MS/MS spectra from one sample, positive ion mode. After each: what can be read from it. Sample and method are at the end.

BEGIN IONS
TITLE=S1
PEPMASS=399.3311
399.3314 100 C21H43N4O3+ (precursor)
158.0910 57 C6H12N3O2+
175.1176 46 C6H15N4O2+
340.2842 36 C20H38NO3+ (loss of CH5N3)
116.0710 30 C5H10NO2+
382.3034 21 C21H40N3O3+ (loss of NH3)
112.0880 21 C5H10N3+
115.9611 20
115.0915 13
393.9742 12
END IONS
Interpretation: Ion formula probably C21H43N4O3+. Likely class: Carboxylic acids and derivatives. (p = 0.82). Observed at 364 s.

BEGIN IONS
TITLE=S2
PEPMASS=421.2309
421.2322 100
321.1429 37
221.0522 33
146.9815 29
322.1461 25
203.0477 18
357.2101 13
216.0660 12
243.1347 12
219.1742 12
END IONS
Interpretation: [M+Na]+ of C18H39O7P; best candidate, uncertain: Tri(butoxyethyl)phosphate, CCCCOCCOP(=O)(OCCOCCCC)OCCOCCCC. Observed at 412 s.

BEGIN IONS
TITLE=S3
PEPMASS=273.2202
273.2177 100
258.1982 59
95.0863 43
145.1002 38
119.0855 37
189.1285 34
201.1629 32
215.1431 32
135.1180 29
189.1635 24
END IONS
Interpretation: Ranked ion formulas (unconfirmed): C19H29O+ (77% of fragment height). If C19H29O+: main product ions: 215.1431 C15H19O+, 201.1629 C15H21+, 189.1635 C14H21+, 189.1285 C13H17O+, 145.1002 C11H13+, 135.1180 C10H15+, 119.0855 C9H11+, 95.0863 C7H11+. Observed at 489 s.

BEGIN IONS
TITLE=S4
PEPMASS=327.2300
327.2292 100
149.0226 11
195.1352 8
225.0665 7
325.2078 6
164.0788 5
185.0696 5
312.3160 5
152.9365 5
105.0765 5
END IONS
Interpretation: Ion formula probably C22H31O2+. This scan alone may not settle the call. Observed at 424 s.

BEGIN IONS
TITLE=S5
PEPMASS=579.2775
353.2638 100 C19H38NaO4+
249.0065 22
230.9926 17
481.3292 16
354.2654 15
371.1598 14
247.0964 12
137.0612 12 C8H9O2+
202.0483 10
103.0548 10 C8H7+
END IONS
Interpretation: A weak lead: SQMG 16:0, C25H48O11S, [M+Na]+. This scan alone may not settle the call. (p = 0.68). Observed at 391 s.

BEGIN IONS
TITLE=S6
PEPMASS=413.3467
133.0644 100 C9H9O+
413.3457 68 C22H45N4O3+ (precursor)
158.0920 33 C6H12N3O2+
175.1179 32 C6H15N4O2+
354.2983 23 C21H40NO3+ (loss of CH5N3)
116.0697 15 C5H10NO2+
396.3192 15 C22H42N3O3+ (loss of NH3)
112.0852 14 C5H10N3+
115.0866 12 C5H11N2O+
134.0675 8
END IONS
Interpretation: Likely C16:0 N-Acyl Arginine, CCCCCCCCCCCCCCCC(=O)NC(CCCN=C(N)N)C(=O)O or a close isomer (C22H44N4O3, [M+H]+). Likely class: Carboxylic acids and derivatives. (p = 0.87). Observed at 386 s.
Chance of each structure for C22H44N4O3 [M+H]+: 0.36 C16:0 N-Acyl Arginine, CCCCCCCCCCCCCCCC(=O)NC(CCCN=C(N)N)C(=O)O; 0.64 none of these

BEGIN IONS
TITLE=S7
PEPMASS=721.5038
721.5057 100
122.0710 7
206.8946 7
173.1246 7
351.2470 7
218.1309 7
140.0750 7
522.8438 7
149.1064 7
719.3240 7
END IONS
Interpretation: Ion formula probably C38H74O10P+. This scan alone may not settle the call. Observed at 476 s.

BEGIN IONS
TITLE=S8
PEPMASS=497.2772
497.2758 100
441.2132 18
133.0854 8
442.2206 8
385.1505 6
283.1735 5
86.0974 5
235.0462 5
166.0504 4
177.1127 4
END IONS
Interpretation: Losses from the precursor: C4H8 to 441.2132. Fragments with one fitting formula: 86.0974 C5H12N+. Observed at 486 s.

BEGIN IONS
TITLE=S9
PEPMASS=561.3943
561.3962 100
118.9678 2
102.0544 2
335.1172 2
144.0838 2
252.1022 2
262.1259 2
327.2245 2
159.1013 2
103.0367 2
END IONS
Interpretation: Ion formula probably C28H58NaO9+. This ion alone may not settle the call. Observed at 434 s.

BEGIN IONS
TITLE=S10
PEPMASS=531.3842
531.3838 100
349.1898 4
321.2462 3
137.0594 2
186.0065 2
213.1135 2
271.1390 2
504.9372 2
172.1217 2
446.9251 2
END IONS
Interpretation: Ion formula probably C27H56NaO8+. This ion alone may not settle the call. Observed at 459 s.

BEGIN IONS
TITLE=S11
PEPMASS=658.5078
133.0854 100 C6H13O3+
327.2258 41
177.1124 35 C8H17O4+
459.2780 31 C20H43O11+
134.0888 25
221.1377 23 C10H21O5+
328.2357 22
89.0611 21 C4H9O2+
321.2428 18 C20H33O3+
460.2814 17
END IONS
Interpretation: Ion C33H72NO11+, likely [M+NH4]+ of C33H68O11; structure open. (p = 0.75). Observed at 454 s.
Chance of each structure for C33H68O11 [M+NH4]+: 0.32 C13-Alcohol-10-ethoxylate, CCCCCCCCCCCCCOCCOCCOCCOCCOCCOCCOCCOCCOCCOCCO; 0.68 none of these

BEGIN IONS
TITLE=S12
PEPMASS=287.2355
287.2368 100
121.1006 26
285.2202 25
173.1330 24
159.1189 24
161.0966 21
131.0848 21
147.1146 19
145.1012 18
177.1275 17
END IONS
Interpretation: Ion C20H31O+, likely [M+H]+ of C20H30O; structure open. Observed at 489 s.

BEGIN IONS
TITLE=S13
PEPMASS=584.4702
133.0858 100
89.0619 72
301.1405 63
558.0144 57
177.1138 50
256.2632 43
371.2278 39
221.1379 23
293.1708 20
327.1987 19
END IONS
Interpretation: Ion formula probably C30H66NO9+. This scan alone may not settle the call. Observed at 482 s.

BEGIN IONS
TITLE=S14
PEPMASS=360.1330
167.0592 100 C11H7N2+
185.0703 73 C11H9N2O+
314.1269 52 C20H16N3O+ (loss of CH2O2)
213.0645 22 C12H9N2O2+
186.0728 20
168.0630 19
195.0546 14 C12H7N2O+
223.0707 13
296.1155 11
360.1335 11 C21H18N3O3+ (precursor)
END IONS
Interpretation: [M+H]+ of C21H17N3O3; best candidate, uncertain: O=C(NC(Cc1ccccc1)C(=O)O)c1nccc2c1[nH]c1ccccc12. Likely class: Carboxylic acids and derivatives. (p = 0.70). Observed at 361 s.
Chance of each structure for C21H17N3O3 [M+H]+: 0.70 O=C(NC(Cc1ccccc1)C(=O)O)c1nccc2c1[nH]c1ccccc12; 0.06 O=C(NC(Cc1ccccc1)C(=O)O)c1cc2c(cn1)[nH]c1ccccc12; 0.24 none of these

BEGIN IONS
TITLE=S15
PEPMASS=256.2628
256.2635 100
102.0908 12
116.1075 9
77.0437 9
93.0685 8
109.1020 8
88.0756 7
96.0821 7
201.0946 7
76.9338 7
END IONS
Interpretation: Ion formula probably C16H34NO+. This scan alone may not settle the call. Observed at 479 s.

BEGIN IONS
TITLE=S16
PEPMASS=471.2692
299.2578 100 C18H35O3+
300.2598 27
155.0094 15 C3H8O5P+
173.0219 12
322.7113 11
244.0685 10
91.0544 9 C7H7+
177.1598 9
253.1320 9
229.0441 9
END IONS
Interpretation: Probably LPG 15:0, C21H43O9P, as [M+H]+. (p = 0.75). Observed at 374 s.

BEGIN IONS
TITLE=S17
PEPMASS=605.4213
605.4229 100 C30H62NaO10+ (precursor)
327.2281 25
328.2346 9
301.1409 8
302.1443 5
329.2350 5
134.0895 3
89.0719 3
452.6544 3
181.1588 3 C12H21O+
END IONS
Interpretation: [M+Na]+ of C30H62O10; a weak lead is Polidocanol, CCCCCCCCCCCCOCCOCCOCCOCCOCCOCCOCCOCCOCCO or something close to it. This ion alone may not settle the call. (p = 0.55). Observed at 433 s.

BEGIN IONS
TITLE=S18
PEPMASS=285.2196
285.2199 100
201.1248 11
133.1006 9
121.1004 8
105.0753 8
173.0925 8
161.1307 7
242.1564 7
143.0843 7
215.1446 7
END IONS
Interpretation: Ion formula probably C20H29O+. This scan alone may not settle the call. Observed at 469 s.

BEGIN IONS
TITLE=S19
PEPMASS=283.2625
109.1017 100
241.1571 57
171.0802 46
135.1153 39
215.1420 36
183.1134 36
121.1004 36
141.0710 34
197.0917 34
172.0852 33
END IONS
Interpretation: Ion formula probably C18H35O2+. Some main peaks are unassigned, so the spectrum may be mixed. Observed at 481 s.

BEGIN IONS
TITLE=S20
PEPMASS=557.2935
313.2719 100 C19H37O3+
239.2372 88 C16H31O+
314.2753 33
240.2407 19
109.1015 17 C8H13+
85.1018 14 C6H13+
95.0853 14 C7H11+
257.2475 10 C16H33O2+
331.2814 10 C19H39O4+
165.1620 9 C12H21+
END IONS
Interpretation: A weak lead: SQMG 16:0, C25H48O11S, [M+H]+. (p = 0.63). Observed at 390 s.

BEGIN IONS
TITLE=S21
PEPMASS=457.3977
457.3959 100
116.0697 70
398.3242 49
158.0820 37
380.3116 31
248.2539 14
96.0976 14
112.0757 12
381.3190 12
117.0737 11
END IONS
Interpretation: Ranked ion formulas (unconfirmed): C26H53N2O4+ (51% of fragment height). Losses from the precursor: C3H9N to 398.3242. Fragments with one fitting formula: 116.0697 C5H10NO2+. Observed at 389 s.

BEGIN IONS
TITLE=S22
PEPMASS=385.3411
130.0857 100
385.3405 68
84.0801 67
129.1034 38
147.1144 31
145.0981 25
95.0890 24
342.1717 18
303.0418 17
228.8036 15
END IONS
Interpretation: [M+H]+ of C22H44N2O3; a weak lead is Lys-C16:0, CCCCCCCCCCCCCCCC(=O)NC(CCCCN)C(=O)O or something close to it. Observed at 380 s.

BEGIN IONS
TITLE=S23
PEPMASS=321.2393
201.1626 100 C15H21+
269.2289 33
287.2362 33
107.0856 31 C8H11+
159.1162 25 C12H15+
173.1301 24
147.1137 22
133.1022 21 C10H13+
215.1737 19
157.0971 18
END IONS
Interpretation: Ion formula probably C20H33O3+. (p = 0.60). Observed at 444 s.

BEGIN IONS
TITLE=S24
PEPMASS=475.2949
307.1088 100 C16H20O4P+
251.0466 97
363.1710 86 C20H28O4P+
308.1111 21
364.1729 18
252.0493 11
419.2329 8 C24H36O4P+ (loss of C4H8)
420.2371 6
253.0511 4
309.1144 4
END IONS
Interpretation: Ion C28H44O4P+, likely [M+H]+ of C28H43O4P; structure open. Likely class: Organic phosphoric acids and derivatives. (p = 0.88). Observed at 484 s.
Chance of each structure for C28H43O4P [M+H]+: 0.30 bis(2,4-ditert-butylphenyl) hydrogen phosphate, CC(C)(C)c1ccc(OP(=O)(O)Oc2ccc(C(C)(C)C)cc2C(C)(C)C)c(C(C)(C)C)c1; 0.07 bis(2,6-ditert-butylphenyl) hydrogen phosphate, CC(C)(C)c1cccc(C(C)(C)C)c1OP(=O)(O)Oc1c(C(C)(C)C)cccc1C(C)(C)C; 0.04 CC(C)(C)CC(C)(C)c1ccc(OP(=O)(O)Oc2ccc(C(C)(C)CC(C)(C)C)cc2)cc1; 0.03 bis(3,5-ditert-butylphenyl) hydrogen phosphate, CC(C)(C)c1cc(OP(=O)(O)Oc2cc(C(C)(C)C)cc(C(C)(C)C)c2)cc(C(C)(C)C)c1; 0.56 none of these

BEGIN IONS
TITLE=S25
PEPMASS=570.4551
133.0859 100 C6H13O3+
371.2281 57 C16H35O9+
177.1113 54 C8H17O4+
89.0594 27 C4H9O2+
372.2273 24 C15H34NO9+
301.1417 22
327.2331 21
134.0834 16
490.0033 15
325.2062 15
END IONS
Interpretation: Ion formula probably C29H64NO9+. This scan alone may not settle the call. (p = 0.83). Observed at 457 s.

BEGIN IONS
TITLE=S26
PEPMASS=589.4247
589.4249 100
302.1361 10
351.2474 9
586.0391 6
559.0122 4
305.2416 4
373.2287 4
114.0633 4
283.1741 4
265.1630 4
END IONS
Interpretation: Ion formula probably C30H62NaO9+. This ion alone may not settle the call. Observed at 483 s.

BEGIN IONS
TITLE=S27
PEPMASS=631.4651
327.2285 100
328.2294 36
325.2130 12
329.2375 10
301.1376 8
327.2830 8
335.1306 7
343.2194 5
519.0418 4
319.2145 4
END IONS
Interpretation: Ion formula probably C40H64NaO4+. This scan alone may not settle the call. (p = 0.67). Observed at 448 s.

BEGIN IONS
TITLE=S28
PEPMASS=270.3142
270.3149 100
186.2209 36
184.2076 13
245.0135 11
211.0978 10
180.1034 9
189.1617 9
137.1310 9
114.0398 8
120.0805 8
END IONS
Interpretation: Ion formula probably C18H40N+. Observed at 374 s.

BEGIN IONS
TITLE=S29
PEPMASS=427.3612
427.3621 100 C23H47N4O3+ (precursor)
158.0928 34 C6H12N3O2+
175.1179 32 C6H15N4O2+
368.3173 17 C22H42NO3+ (loss of CH5N3)
410.3352 14 C23H44N3O3+ (loss of NH3)
270.2723 9
412.3465 9
159.0975 9
116.0711 8 C5H10NO2+
115.0846 8
END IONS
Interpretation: Ion C23H47N4O3+, likely [M+H]+ of C23H46N4O3; structure open. Likely class: Carboxylic acids and derivatives. (p = 0.75). Observed at 398 s.

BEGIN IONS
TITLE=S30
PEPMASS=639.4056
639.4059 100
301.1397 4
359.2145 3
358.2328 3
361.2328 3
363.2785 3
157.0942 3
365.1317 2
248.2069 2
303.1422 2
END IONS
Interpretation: Ion formula probably C33H60NaO10+. This ion alone may not settle the call. Observed at 428 s.

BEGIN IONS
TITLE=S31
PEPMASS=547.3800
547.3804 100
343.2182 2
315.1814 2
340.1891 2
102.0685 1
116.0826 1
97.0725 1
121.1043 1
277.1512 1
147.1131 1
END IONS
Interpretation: Ion formula probably C27H56NaO9+. This ion alone may not settle the call. Observed at 418 s.

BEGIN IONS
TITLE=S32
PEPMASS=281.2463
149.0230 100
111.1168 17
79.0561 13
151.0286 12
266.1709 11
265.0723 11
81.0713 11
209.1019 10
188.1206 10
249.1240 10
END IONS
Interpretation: Ion formula probably C18H33O2+. This scan alone may not settle the call. Some main peaks are unassigned, so the spectrum may be mixed. Observed at 450 s.

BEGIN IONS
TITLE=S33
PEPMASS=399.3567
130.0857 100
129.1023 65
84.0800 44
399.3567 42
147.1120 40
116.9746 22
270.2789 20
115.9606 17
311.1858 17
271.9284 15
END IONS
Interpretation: Ion formula probably C23H47N2O3+. Observed at 394 s.

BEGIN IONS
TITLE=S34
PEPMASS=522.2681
266.1275 100
294.1223 39
267.1279 18
213.0638 11
280.1445 11 C17H18N3O+
295.1263 9
229.1538 8 C11H21N2O3+
185.0701 7 C11H9N2O+
248.1138 6 C11H14N5O2+
116.0730 5
END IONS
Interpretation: Ion C28H36N5O5+, likely [M+H]+ of C28H35N5O5; structure open. (p = 0.71). Observed at 361 s.

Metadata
Source given for the study: environmental samples
Acquired on: maXis
Preparation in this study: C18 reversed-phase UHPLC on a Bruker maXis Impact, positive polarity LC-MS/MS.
Material: bacterial isolate
Setting: cave
Title: Cave Bacteria Metabolic Profiling
Tags: Cave Bacteria
Repository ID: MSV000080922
